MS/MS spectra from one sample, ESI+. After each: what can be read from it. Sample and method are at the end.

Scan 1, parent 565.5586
565.565 ... 100 = precursor
299.306 ... 8 = C18H39N2O+
310.311 ... 6 = C20H40NO+
309.325 ... 5 = C20H41N2+
327.339 ... 5 = C20H43N2O+
281.294 ... 4 = C18H37N2+
282.308 ... 4
282.273 ... 2
286.171 ... 2
328.340 ... 2
311.314 ... 2
111.097 ... 1
489.416 ... 1
100.049 ... 1
395.243 ... 1
462.132 ... 1
550.543 ... 1
351.330 ... 1
281.264 ... 1
547.562 ... 1
435.315 ... 1
300.315 ... 1
563.275 ... 1
294.033 ... 1
562.814 ... 1
Annotation: Tentatively N-[2-(hexadecanoylamino)ethyl]octadecanamide, CCCCCCCCCCCCCCCCCC(=O)NCCNC(=O)CCCCCCCCCCCCCCC or a related isomer (C36H72N2O2, [M+H]+). A better scan would help confirm this. (p = 0.69). Eluted at 3.2 min.
Ranked candidates for C36H72N2O2 [M+H]+: N-[2-(hexadecanoylamino)ethyl]octadecanamide, CCCCCCCCCCCCCCCCCC(=O)NCCNC(=O)CCCCCCCCCCCCCCC (69%) | not listed (31%)

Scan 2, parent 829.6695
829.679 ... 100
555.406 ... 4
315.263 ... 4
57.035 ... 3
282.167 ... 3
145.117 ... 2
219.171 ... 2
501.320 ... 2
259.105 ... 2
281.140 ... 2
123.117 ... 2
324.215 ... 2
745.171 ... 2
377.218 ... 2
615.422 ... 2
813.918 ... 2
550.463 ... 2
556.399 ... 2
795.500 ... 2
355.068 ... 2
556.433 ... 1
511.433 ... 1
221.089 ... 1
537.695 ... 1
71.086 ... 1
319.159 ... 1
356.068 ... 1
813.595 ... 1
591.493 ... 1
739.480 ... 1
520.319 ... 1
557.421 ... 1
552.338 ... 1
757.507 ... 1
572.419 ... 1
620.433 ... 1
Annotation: By mass alone: 123.117 C9H15+, 71.086 C5H11+, 57.035 C3H5O+. Eluted at 3.2 min.

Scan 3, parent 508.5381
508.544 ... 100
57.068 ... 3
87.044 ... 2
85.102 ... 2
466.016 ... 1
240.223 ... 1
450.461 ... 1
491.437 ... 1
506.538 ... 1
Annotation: Tentative composition C34H70NO+. A better scan would help confirm this. Eluted at 3.2 min.

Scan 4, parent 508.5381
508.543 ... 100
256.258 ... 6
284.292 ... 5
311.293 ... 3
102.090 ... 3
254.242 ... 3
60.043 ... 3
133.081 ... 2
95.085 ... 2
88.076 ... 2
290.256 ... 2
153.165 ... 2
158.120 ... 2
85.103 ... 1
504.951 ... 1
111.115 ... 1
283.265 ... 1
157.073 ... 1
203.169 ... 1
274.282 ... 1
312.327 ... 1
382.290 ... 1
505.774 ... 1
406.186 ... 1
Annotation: Tentative composition C34H70NO+. A better scan would help confirm this. Eluted at 3.2 min.

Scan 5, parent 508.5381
508.544 ... 100 = precursor
256.263 ... 44 = C16H34NO+
284.293 ... 39 = C18H38NO+
283.267 ... 35
57.071 ... 28 = C4H9+
88.075 ... 26 = C4H10NO+
71.084 ... 22 = C5H11+
67.052 ... 9
73.031 ... 9
285.298 ... 9
89.059 ... 7
102.090 ... 6 = C5H12NO+
219.181 ... 6
70.063 ... 5
81.067 ... 5
97.067 ... 4
114.127 ... 4 = C7H16N+
55.055 ... 4 = C4H7+
85.100 ... 4 = C6H13+
311.290 ... 4
207.072 ... 4
55.018 ... 4 = C3H3O+
69.068 ... 4 = C5H9+
87.047 ... 3
487.456 ... 3
268.255 ... 3
274.274 ... 3
172.165 ... 3
490.487 ... 3
83.086 ... 2 = C6H11+
240.181 ... 2
71.048 ... 2 = C4H7O+
340.744 ... 2
165.157 ... 2
491.460 ... 2
176.106 ... 2
Annotation: Tentative composition C34H70NO+. A better scan would help confirm this. (p = 0.62). Eluted at 3.2 min.

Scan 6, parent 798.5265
798.537 ... 100 = precursor
731.470 ... 6 = C42H67O10+
732.486 ... 6 = C38H70NO12+
579.106 ... 6
643.484 ... 5
429.101 ... 5 = C18H21O12+
221.115 ... 5 = C13H17O3+
489.306 ... 5 = C25H45O9+
754.971 ... 4
165.090 ... 3 = C10H13O2+
247.179 ... 3
749.480 ... 3 = C42H69O11+
212.976 ... 3
331.216 ... 3
351.220 ... 3
495.329 ... 3 = C28H47O7+
450.292 ... 2
671.458 ... 2
503.328 ... 2
207.131 ... 2
785.515 ... 1
391.246 ... 1 = C23H35O5+
516.428 ... 1 = C29H58NO6+
Annotation: Tentative composition C43H76NO12+. A better scan would help confirm this. (p = 0.72). Eluted at 3.3 min.

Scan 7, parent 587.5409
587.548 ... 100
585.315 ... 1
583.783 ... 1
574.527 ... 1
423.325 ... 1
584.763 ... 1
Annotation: Tentative composition C36H72N2NaO2+. This ion alone may not settle the call. Eluted at 3.3 min.

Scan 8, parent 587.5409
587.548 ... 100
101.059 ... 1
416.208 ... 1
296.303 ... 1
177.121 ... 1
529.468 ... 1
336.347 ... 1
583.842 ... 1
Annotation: Tentative composition C36H72N2NaO2+. This ion alone may not settle the call. Eluted at 3.3 min.

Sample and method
Sample origin: Antarctic bacteria
Instrument: Agilent QTOF
Treatment: sodium nitroprusside (SNP)
Dataset: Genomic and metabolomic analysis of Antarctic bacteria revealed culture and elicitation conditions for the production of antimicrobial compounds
